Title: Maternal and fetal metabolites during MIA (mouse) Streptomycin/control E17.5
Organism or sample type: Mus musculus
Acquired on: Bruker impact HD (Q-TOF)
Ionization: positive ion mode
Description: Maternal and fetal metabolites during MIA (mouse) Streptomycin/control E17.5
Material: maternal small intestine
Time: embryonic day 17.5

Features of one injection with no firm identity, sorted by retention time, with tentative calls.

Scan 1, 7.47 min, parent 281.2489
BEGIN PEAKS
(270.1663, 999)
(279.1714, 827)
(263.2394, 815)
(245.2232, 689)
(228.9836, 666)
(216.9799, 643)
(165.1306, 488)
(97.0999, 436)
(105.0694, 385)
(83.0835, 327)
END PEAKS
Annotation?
Composition C18H33O2+; not identified further. A better scan would help confirm this. Much of the strong signal is not assigned to this ion.

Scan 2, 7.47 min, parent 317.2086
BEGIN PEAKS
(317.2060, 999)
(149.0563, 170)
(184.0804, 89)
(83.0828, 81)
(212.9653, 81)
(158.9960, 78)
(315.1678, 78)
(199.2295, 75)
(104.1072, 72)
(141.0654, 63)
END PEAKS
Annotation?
Fragments with one fitting formula: 141.0654 C6H9N2O2+, 104.1072 C5H14NO+. No formula scored well. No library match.

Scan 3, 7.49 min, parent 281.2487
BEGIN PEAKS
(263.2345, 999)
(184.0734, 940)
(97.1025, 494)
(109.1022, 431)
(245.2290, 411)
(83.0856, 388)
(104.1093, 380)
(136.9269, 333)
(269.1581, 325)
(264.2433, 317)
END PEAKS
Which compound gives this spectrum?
Fragments with one fitting formula: 83.0856 C6H11+. No formula scored well. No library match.
